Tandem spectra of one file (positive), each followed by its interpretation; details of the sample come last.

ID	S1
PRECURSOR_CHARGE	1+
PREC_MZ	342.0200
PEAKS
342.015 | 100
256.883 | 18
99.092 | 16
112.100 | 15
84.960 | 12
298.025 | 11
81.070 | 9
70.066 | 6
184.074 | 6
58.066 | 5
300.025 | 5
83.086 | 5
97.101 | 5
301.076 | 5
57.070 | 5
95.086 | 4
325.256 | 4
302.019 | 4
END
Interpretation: Low-mass fragments fit 99.092 C5H11N2+, 97.101 C7H13+, 95.086 C7H11+, 83.086 C6H11+, 81.070 C6H9+, 70.066 C4H8N+, 58.066 C3H8N+, 57.070 C4H9+. Possible markers: 70.066 (proline immonium). Eluted at 4.1 min.

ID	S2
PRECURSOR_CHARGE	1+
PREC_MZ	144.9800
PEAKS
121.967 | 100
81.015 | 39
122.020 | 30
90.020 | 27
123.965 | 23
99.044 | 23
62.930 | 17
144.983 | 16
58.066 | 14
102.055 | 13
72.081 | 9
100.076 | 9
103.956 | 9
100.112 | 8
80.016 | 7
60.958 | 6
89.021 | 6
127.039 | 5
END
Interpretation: Unassigned. Eluted at 4.1 min.

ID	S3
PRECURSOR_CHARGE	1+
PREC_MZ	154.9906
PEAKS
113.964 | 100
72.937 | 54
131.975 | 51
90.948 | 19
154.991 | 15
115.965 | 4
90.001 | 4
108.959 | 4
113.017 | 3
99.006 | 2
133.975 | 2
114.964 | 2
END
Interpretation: Reads as inorganic or metal-containing ion. Estimated probability 0.80. Eluted at 4.3 min.

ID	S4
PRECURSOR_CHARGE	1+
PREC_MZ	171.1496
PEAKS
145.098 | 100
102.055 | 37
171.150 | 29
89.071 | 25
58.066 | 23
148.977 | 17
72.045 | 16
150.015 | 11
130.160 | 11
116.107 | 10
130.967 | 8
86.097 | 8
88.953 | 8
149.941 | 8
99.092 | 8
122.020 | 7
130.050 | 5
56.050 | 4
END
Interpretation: Tentative composition C9H19N2O+. This scan alone may not settle the call. Much of the strong signal is not assigned to this ion. Eluted at 4.1 min.

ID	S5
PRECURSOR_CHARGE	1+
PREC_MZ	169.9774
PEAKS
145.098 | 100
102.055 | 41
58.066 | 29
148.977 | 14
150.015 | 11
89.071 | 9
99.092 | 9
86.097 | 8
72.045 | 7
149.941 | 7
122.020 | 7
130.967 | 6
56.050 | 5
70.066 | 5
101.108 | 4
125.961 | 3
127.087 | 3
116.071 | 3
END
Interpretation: Reads as inorganic or metal-containing ion. This scan alone may not settle the call. Estimated probability 0.77. Eluted at 4.1 min.

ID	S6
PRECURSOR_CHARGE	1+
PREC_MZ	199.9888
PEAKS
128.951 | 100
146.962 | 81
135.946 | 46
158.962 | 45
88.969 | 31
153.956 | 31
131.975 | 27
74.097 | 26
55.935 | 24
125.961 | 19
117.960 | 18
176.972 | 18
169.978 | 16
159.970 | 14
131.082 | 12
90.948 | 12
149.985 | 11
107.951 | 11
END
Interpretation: Reads as inorganic or metal-containing ion. Estimated probability 0.80. Eluted at 4.1 min.

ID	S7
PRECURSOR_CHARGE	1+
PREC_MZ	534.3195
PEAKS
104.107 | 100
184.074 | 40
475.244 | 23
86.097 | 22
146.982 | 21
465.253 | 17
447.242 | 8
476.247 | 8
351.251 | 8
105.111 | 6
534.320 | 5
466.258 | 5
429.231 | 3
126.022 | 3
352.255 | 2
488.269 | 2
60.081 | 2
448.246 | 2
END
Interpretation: Tentatively the lipid LPC 16:0;O (C24H50NO8P, [M+Na]+). Estimated probability 0.94. Eluted at 4.0 min.
Annotated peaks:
m/z 534.320 C24H50NNaO8P+ precursor
m/z 475.244 C21H41NaO8P+
m/z 351.251 C19H36NaO4+
m/z 146.982 C2H5NaO4P+
m/z 104.107 C5H14NO+
m/z 86.097 C5H12N+

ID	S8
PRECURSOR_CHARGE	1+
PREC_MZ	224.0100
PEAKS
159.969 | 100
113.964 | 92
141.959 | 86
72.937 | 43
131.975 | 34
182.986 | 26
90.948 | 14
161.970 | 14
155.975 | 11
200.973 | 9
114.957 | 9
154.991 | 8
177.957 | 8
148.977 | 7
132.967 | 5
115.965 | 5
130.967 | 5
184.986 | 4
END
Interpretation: Reads as inorganic or metal-containing ion. Estimated probability 0.80. Eluted at 4.2 min.

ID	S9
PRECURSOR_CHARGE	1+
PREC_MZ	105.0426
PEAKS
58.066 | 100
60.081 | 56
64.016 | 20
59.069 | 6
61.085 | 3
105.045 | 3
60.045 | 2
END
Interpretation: Tentative composition C4H6N2Na+. Another ion of the same compound would help confirm this. Eluted at 4.3 min.

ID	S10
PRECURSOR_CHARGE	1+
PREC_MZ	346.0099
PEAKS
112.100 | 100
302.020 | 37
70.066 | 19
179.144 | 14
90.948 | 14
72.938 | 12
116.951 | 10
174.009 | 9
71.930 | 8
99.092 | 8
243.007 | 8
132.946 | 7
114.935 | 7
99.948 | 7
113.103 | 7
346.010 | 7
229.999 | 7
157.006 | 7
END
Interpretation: Reads as iron adduct ion (FeC10H14N2O8+). Estimated probability 0.56. Eluted at 4.3 min.

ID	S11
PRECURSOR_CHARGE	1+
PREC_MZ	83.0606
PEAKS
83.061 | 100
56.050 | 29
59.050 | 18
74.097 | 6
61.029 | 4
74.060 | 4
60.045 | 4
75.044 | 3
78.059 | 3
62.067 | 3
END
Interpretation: [M+H]+ of C4H6N2; best candidate, uncertain: Fomepizole, Cc1cn[nH]c1. Eluted at 4.0 min.

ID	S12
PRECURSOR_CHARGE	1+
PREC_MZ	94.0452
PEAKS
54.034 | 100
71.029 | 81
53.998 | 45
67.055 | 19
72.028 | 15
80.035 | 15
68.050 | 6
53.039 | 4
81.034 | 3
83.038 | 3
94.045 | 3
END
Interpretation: Unassigned. Eluted at 4.1 min.

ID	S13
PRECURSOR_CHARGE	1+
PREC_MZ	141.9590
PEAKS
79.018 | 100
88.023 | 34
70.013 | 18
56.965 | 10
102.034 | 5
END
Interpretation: No confident match or formula. Eluted at 4.1 min.

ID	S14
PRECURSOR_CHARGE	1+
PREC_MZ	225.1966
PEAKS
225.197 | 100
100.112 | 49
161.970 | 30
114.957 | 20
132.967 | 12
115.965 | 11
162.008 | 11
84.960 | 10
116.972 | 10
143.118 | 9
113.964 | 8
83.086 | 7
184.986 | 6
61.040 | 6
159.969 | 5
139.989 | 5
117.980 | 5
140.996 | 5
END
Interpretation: [M+H]+ of C13H24N2O, probably Dicyclohexylurea, O=C(NC1CCCCC1)NC1CCCCC1. Eluted at 4.1 min.

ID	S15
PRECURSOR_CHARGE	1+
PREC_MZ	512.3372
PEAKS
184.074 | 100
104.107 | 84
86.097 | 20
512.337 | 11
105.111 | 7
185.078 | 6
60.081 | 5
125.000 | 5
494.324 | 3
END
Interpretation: Tentatively the lipid LPC 16:0;O (C24H50NO8P, [M+H]+). Estimated probability 0.99. Eluted at 4.2 min.
Annotated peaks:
m/z 512.337 C24H51NO8P+ precursor
m/z 184.074 C5H15NO4P+
m/z 125.000 C2H6O4P+
m/z 104.107 C5H14NO+
m/z 86.097 C5H12N+
m/z 60.081 C3H10N+

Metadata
Source: Mus musculus
Instrument: Q Exactive
Preparation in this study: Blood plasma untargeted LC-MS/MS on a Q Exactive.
Time: 10 weeks
Material: blood plasma
Title: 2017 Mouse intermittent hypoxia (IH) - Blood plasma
